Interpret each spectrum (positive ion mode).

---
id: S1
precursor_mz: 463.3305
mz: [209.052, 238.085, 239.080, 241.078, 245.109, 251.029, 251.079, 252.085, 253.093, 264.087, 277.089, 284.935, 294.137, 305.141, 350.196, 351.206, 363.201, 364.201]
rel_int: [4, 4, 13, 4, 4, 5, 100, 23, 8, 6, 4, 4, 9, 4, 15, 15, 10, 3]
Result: Ion formula C30H43N2O2+; adduct and structure open. A better scan would help confirm this. tR 10.7 min.

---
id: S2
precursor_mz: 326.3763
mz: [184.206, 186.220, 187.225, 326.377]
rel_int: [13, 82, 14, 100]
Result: Tentative composition C22H48N+. A better scan would help confirm this. tR 10.9 min.

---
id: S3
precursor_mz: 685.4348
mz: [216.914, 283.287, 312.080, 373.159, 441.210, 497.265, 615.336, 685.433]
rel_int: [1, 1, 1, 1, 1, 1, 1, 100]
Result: Tentative composition C42H63NaO4P+. This ion alone may not settle the call. tR 11.7 min.

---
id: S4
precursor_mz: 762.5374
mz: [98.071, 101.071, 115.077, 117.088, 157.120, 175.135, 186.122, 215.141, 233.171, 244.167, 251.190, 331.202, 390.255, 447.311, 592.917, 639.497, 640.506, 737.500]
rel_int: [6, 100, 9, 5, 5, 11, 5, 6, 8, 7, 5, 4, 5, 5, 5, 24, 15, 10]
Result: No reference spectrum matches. No formula scored well. Small ions: 101.071 C4H9N2O+, 98.071 C4H8N3+. tR 11.7 min.

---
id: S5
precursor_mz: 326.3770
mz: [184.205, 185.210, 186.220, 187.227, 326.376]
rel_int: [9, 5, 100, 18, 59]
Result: Ion formula C22H48N+; adduct and structure open. A better scan would help confirm this. tR 12.2 min.

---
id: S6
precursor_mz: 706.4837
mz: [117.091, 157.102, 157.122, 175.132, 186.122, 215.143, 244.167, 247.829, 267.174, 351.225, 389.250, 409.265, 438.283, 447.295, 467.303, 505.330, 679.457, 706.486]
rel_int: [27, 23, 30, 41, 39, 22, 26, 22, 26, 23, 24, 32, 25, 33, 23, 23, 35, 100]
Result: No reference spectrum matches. No formula scored well. Small ions: 157.122 C9H17O2+, 117.091 C6H13O2+. tR 12.8 min.

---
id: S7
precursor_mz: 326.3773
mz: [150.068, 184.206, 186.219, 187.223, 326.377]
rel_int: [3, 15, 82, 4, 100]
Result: Ion formula C22H48N+; adduct and structure open. A better scan would help confirm this. tR 13.2 min.

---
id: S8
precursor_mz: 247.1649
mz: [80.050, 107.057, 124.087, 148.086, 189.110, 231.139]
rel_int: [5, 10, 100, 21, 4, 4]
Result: Tentative composition C12H19N6+. tR 13.4 min.
Peak formulas, by exact mass: m/z 148.086 C8H10N3+ (C4H9N3 lost) | m/z 124.087 C6H10N3+ | m/z 80.050 C5H6N+

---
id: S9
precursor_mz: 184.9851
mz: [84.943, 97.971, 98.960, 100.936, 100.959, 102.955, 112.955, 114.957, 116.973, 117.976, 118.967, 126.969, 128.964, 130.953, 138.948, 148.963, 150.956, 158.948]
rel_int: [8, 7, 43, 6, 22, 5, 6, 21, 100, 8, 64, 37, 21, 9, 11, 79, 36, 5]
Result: Likely inorganic or metal-containing ion. tR 13.7 min.

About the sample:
Organism or sample type: Mus musculus
Instrument: maXis
Preparation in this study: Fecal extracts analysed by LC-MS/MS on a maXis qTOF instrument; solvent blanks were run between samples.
Method: maXis qTOF, LC-MS/MS
Treatment: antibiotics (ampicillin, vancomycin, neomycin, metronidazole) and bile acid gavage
Time: 24 hours
Material: feces
Data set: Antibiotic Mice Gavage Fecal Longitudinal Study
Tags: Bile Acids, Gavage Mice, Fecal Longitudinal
